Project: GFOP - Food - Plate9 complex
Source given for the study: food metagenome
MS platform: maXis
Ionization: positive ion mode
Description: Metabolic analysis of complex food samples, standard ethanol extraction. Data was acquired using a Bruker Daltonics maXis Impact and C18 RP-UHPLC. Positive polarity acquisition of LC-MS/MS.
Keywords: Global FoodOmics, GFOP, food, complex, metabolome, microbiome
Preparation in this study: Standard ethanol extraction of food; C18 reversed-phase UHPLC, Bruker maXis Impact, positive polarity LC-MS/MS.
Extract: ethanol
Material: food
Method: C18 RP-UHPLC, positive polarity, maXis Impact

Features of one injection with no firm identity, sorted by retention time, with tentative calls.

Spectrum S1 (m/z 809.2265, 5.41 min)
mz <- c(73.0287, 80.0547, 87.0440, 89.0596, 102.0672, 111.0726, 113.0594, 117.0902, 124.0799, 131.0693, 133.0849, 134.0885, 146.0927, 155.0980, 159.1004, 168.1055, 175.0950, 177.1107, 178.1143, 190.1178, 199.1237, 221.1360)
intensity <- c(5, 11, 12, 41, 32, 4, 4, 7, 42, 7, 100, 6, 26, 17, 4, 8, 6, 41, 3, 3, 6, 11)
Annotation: By mass alone: 89.0596 C4H9O2+, 87.0440 C4H7O2+. Often a marker: 89.0596 (polyethylene glycol unit); isomers are possible.

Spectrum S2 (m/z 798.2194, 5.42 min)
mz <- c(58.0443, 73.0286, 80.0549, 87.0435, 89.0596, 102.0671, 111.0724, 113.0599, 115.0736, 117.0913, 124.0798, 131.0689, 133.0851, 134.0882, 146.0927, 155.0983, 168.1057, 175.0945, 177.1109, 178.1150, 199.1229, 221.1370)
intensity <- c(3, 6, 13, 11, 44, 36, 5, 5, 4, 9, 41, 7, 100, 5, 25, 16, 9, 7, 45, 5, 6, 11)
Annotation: By mass alone: 102.0671 C3H8N3O+, 89.0596 C4H9O2+, 73.0286 C3H5O2+. Often a marker: 89.0596 (polyethylene glycol unit); isomers are possible.

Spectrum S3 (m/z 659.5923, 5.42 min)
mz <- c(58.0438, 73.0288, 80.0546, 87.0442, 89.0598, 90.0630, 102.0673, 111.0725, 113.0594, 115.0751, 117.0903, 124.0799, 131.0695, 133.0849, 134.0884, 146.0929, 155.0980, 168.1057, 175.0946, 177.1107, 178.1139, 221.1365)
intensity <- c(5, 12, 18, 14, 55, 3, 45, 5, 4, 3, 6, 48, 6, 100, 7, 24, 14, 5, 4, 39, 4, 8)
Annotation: By mass alone: 146.0929 C5H12N3O2+, 89.0598 C4H9O2+, 87.0442 C4H7O2+, 73.0288 C3H5O2+. Often a marker: 89.0598 (polyethylene glycol unit); isomers are possible.

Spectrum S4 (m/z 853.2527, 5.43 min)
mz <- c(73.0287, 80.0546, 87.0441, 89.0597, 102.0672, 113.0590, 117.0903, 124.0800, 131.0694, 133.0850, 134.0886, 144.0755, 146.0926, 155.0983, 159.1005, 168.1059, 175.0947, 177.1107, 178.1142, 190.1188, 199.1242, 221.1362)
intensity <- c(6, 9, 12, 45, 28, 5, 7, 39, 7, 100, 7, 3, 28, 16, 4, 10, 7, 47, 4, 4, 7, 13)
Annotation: By mass alone: 89.0597 C4H9O2+, 87.0441 C4H7O2+, 73.0287 C3H5O2+. Often a marker: 89.0597 (polyethylene glycol unit); isomers are possible.

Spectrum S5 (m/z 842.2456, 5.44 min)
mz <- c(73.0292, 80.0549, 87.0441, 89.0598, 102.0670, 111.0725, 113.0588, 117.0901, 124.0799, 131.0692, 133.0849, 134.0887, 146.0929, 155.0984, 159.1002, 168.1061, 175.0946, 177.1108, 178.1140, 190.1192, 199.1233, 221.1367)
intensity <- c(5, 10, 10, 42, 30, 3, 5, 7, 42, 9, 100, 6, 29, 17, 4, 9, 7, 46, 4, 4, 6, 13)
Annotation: By mass alone: 146.0929 C5H12N3O2+, 102.0670 C3H8N3O+, 89.0598 C4H9O2+, 87.0441 C4H7O2+. Often a marker: 89.0598 (polyethylene glycol unit); isomers are possible.

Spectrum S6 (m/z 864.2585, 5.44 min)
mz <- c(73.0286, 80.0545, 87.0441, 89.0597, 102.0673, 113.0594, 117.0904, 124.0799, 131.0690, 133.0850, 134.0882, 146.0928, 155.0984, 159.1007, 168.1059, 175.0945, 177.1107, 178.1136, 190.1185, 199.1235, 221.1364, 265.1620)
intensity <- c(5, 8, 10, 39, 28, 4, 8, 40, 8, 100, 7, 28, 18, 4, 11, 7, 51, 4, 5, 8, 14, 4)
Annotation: By mass alone: 89.0597 C4H9O2+, 87.0441 C4H7O2+. Often a marker: 89.0597 (polyethylene glycol unit); isomers are possible.

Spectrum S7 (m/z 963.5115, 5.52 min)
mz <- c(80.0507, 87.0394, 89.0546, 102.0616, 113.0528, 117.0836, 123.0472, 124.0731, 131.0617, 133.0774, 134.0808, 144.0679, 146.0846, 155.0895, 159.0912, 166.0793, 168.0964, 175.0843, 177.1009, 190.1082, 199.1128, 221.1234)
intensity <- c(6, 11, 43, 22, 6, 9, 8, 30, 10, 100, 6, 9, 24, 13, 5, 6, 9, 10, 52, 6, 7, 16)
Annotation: By mass alone: 133.0774 C8H9N2+, 131.0617 C8H7N2+, 80.0507 C5H6N+.

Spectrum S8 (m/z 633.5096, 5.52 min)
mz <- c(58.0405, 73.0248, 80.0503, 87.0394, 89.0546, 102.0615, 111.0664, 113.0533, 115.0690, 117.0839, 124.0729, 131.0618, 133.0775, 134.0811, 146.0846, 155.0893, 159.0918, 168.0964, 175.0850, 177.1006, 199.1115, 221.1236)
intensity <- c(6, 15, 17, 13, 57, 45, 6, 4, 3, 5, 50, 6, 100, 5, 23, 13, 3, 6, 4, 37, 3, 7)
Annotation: By mass alone: 133.0775 C8H9N2+, 131.0618 C8H7N2+, 80.0503 C5H6N+.

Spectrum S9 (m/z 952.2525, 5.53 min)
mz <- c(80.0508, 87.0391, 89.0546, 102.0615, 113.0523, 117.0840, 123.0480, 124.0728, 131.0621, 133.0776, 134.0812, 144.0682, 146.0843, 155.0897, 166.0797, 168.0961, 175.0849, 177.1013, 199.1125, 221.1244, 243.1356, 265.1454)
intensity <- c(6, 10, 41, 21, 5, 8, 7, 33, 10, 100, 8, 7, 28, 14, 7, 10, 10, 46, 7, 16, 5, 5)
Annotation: By mass alone: 133.0776 C8H9N2+, 80.0508 C5H6N+.

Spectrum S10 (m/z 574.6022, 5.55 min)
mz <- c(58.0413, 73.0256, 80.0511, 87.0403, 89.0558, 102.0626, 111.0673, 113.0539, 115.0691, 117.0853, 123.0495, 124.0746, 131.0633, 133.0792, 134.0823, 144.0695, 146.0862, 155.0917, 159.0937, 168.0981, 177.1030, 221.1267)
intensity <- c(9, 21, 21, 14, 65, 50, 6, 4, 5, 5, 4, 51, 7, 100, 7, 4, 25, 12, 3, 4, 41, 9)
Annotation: By mass alone: 111.0673 C4H7N4+, 80.0511 C5H6N+.

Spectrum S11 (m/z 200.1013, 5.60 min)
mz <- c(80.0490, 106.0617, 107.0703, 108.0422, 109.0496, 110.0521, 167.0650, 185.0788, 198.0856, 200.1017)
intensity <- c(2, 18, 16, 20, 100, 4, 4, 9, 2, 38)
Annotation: C8H14N3O3+; most likely C8H13N3O3 as [M+H]+. No structure assigned.

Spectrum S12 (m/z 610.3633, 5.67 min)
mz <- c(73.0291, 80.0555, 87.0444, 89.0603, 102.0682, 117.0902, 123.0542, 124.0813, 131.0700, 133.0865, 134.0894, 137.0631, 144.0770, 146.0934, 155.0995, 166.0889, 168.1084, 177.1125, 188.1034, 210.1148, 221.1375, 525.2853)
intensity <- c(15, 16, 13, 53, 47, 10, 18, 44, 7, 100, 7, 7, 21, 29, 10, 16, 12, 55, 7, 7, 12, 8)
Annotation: By mass alone: 146.0934 C5H12N3O2+, 89.0603 C4H9O2+, 87.0444 C4H7O2+, 73.0291 C3H5O2+. Often a marker: 89.0603 (polyethylene glycol unit); isomers are possible.

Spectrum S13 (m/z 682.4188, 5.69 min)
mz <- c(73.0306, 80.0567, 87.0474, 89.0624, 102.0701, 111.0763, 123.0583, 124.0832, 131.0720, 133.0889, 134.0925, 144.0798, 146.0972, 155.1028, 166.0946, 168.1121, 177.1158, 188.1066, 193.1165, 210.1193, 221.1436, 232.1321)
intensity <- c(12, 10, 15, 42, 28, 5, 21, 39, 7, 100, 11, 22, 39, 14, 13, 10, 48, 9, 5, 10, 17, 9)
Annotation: By mass alone: 146.0972 C10H12N+, 131.0720 C6H11O3+.

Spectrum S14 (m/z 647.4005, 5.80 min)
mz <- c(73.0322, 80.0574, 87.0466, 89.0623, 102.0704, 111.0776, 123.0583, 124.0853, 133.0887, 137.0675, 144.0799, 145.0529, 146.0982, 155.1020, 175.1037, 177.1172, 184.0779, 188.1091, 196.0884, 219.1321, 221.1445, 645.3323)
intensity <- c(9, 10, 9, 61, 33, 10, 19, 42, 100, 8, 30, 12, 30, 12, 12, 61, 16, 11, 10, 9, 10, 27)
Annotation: By mass alone: 146.0982 C10H12N+.

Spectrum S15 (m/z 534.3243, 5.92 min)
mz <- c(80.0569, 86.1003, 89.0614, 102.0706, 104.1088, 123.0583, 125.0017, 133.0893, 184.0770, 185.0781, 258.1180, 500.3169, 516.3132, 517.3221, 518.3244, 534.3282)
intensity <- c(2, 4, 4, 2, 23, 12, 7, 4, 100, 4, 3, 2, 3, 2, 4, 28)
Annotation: Likely the lipid PC 18:2 (C26H48NO8P, [M+H]+).
Fragment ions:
- 534.3282: C26H49NO8P+ precursor
- 184.0770: C12H10NO+
- 125.0017: C2H6O4P+
- 104.1088: C5H14NO+
